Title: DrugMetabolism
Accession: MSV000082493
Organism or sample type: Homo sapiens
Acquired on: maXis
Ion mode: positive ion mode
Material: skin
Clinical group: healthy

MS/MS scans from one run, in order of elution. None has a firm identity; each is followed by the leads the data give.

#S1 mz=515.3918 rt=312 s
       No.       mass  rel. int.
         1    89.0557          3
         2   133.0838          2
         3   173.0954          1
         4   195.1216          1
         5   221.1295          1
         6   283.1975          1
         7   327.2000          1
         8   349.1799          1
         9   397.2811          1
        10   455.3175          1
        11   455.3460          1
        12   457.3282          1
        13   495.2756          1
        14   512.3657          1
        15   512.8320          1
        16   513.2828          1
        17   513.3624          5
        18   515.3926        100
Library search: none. No formula scored well.

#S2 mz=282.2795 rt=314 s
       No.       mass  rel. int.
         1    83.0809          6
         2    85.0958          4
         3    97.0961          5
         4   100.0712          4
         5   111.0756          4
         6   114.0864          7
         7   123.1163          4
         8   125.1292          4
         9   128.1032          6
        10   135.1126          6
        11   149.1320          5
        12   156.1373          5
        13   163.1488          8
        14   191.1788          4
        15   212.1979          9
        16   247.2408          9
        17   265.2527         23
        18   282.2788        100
Likely the lipid FA 18:1 amide (C18H35NO, [M+H]+).

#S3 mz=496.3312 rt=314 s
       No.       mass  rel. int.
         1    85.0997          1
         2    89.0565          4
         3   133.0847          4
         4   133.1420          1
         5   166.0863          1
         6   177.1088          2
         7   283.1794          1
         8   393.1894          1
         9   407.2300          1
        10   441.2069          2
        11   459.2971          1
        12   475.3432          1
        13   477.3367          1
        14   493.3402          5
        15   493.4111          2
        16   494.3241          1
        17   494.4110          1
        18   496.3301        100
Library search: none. No formula scored well. Low-mass fragments fit 85.0997 C6H13+.

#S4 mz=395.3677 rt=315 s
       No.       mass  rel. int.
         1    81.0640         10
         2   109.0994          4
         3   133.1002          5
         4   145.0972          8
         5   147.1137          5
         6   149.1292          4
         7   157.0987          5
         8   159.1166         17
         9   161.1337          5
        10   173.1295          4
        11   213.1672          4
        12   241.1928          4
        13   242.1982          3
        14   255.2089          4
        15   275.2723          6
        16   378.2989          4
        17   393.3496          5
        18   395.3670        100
Ion formula probably C29H47+.

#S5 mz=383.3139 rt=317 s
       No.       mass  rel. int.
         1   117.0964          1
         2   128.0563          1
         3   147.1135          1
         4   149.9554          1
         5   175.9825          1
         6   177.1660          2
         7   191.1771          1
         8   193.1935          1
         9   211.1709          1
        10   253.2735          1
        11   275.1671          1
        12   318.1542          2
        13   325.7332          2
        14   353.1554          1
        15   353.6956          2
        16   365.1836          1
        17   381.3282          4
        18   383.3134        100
Ion formula probably C23H43O4+. This scan alone may not settle the call.

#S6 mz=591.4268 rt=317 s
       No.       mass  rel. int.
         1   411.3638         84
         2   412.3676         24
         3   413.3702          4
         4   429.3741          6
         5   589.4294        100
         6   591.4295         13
Likely formula C35H58O7 ([M+H]+, ion C35H59O7+).

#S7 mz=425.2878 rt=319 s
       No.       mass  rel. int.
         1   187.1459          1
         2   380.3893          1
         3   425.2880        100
Ion formula probably C22H42NaO6+. This ion alone may not settle the call.

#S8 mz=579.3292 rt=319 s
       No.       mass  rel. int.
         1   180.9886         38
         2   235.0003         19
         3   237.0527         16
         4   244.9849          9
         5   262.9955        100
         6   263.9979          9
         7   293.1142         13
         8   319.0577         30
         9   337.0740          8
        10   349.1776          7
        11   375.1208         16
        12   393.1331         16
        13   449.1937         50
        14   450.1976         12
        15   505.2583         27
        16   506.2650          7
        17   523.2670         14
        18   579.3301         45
Ion formula probably C28H52O10P+.
Peak formulas, by exact mass: 579.3301 C28H52O10P+ precursor; 523.2670 C24H44O10P+ (C4H8 lost); 505.2583 C24H42O9P+ (C4H10O lost); 449.1937 C20H34O9P+; 393.1331 C16H26O9P+; 349.1776 C16H30O6P+; 244.9849 C8H6O7P+; 180.9886 C4H6O6P+

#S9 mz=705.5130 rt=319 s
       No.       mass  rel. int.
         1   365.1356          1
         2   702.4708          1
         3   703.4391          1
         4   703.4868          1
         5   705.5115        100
Ion formula probably C36H74NaO11+. This ion alone may not settle the call.

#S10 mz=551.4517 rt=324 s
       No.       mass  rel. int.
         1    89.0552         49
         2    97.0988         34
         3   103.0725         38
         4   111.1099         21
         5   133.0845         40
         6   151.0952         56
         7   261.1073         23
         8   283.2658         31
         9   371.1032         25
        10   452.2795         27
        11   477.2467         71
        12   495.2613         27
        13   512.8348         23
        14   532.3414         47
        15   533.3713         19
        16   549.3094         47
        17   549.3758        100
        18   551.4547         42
Ion formula probably C30H63O8+. This scan alone may not settle the call.

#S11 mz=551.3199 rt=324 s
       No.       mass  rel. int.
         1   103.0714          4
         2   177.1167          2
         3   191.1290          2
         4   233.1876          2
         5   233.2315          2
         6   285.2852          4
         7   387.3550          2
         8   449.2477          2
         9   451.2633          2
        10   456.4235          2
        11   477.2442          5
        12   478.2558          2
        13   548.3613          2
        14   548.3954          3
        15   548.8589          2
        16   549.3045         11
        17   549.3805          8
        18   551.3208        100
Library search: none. No formula scored well.

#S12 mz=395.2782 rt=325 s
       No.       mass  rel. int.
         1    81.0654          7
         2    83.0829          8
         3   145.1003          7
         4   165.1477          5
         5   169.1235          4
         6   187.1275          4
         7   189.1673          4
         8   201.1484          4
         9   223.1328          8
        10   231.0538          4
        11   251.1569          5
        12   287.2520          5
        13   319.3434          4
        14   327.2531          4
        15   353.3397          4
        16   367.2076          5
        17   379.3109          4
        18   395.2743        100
Ion formula probably C23H39O5+.

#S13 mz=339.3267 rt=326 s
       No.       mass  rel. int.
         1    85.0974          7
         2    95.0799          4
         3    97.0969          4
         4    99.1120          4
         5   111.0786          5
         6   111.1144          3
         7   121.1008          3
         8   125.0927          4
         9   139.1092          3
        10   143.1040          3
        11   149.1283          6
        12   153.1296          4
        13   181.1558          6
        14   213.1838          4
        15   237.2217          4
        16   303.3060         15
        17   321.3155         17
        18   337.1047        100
Ion formula probably C22H43O2+. Some main peaks are unassigned, so the spectrum may be mixed.

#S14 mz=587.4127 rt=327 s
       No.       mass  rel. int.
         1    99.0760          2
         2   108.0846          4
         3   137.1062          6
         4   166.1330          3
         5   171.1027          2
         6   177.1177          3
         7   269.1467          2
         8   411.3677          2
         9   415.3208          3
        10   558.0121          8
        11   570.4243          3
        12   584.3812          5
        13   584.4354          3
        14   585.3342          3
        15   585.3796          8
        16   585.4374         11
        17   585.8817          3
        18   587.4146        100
Ion formula probably C30H60NaO9+. This scan alone may not settle the call.

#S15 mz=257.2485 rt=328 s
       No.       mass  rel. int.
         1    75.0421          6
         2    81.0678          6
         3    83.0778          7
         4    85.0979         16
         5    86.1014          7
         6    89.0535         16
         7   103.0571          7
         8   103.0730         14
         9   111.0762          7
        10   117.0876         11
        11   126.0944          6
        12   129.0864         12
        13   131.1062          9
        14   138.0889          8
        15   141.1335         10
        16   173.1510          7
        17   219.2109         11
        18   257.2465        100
The ion is C16H33O2+. This scan alone may not settle the call.

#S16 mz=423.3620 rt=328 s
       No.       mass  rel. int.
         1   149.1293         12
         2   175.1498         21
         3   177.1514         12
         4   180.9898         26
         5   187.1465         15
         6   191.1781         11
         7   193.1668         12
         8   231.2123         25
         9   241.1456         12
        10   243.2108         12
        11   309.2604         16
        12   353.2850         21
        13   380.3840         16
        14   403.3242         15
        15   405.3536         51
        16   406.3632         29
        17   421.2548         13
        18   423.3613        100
Ion formula probably C30H47O+.

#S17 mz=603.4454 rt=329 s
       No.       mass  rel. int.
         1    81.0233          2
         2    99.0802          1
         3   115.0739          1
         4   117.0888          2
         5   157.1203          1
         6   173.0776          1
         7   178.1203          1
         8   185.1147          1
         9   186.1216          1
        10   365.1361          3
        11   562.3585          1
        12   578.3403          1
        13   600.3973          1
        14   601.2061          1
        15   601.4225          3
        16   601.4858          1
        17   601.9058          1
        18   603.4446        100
The ion is C31H64NaO9+. This ion alone may not settle the call.

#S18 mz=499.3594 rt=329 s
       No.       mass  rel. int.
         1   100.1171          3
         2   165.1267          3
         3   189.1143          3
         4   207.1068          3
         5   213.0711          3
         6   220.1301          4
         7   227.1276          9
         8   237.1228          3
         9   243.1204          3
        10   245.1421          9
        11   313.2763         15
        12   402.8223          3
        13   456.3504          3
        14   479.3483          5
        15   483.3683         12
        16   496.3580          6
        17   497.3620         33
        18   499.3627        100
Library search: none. No formula scored well. Precursor loses HF to 479.3483, HNCO to 456.3504.

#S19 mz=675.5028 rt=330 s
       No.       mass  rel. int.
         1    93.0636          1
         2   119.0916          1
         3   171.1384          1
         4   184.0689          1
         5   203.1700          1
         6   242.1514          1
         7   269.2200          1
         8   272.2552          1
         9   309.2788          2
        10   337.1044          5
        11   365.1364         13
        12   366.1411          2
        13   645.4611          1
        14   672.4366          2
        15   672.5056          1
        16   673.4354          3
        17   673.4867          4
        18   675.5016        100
Ion formula probably C35H72NaO10+. This ion alone may not settle the call.

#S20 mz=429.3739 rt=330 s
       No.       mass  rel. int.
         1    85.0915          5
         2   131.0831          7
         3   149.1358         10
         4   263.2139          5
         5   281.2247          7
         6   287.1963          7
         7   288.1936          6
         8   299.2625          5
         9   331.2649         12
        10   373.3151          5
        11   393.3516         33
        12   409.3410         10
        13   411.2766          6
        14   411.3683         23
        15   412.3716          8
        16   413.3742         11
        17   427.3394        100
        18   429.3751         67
The ion is C29H49O2+. This scan alone may not settle the call.

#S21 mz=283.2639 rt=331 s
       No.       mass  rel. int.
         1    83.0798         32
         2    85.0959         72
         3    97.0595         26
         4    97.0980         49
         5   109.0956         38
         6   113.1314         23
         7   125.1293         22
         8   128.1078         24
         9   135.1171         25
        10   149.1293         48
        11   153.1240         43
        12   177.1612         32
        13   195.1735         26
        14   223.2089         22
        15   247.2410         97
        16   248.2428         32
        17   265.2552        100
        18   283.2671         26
The ion is C18H35O2+. Some main peaks are unassigned, so the spectrum may be mixed.

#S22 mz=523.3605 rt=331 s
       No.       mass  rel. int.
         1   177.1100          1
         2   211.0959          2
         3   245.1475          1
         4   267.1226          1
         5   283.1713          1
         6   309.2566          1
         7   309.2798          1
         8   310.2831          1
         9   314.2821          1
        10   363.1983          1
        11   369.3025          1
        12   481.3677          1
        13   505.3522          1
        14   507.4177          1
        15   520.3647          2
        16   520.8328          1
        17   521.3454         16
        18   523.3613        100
Ion formula probably C28H52NaO7+. This scan alone may not settle the call.

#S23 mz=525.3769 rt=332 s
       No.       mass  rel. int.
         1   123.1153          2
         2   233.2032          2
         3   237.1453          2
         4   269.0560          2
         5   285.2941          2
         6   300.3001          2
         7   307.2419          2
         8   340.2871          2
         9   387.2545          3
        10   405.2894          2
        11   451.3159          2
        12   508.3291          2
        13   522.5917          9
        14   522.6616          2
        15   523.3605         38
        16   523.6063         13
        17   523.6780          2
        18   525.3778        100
Ion formula probably C28H54NaO7+. This scan alone may not settle the call.

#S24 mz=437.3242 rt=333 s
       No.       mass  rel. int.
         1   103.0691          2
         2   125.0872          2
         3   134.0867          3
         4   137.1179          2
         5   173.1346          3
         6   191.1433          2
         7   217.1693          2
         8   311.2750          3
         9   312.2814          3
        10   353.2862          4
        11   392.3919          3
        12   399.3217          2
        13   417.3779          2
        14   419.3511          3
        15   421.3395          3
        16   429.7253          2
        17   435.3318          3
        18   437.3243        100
Ion formula probably C24H46NaO5+. This ion alone may not settle the call.

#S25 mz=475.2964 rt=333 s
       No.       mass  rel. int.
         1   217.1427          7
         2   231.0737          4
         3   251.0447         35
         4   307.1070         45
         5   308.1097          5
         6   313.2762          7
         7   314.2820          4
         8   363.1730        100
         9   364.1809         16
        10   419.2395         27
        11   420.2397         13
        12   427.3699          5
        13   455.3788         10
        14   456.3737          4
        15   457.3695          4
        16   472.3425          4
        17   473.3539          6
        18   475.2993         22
[M+H]+ of C28H43O4P; best candidate, uncertain: bis(2,4-ditert-butylphenyl) hydrogen phosphate, CC(C)(C)c1ccc(OP(=O)(O)Oc2ccc(C(C)(C)C)cc2C(C)(C)C)c(C(C)(C)C)c1. Likely class: Organic phosphoric acids and derivatives.
Peak formulas, by exact mass: 475.2993 C28H44O4P+ precursor; 363.1730 C20H28O4P+; 307.1070 C16H20O4P+; 251.0447 C12H12O4P+
Ranked candidates for C28H43O4P [M+H]+: bis(2,4-ditert-butylphenyl) hydrogen phosphate, CC(C)(C)c1ccc(OP(=O)(O)Oc2ccc(C(C)(C)C)cc2C(C)(C)C)c(C(C)(C)C)c1: 66%; something else: 34%
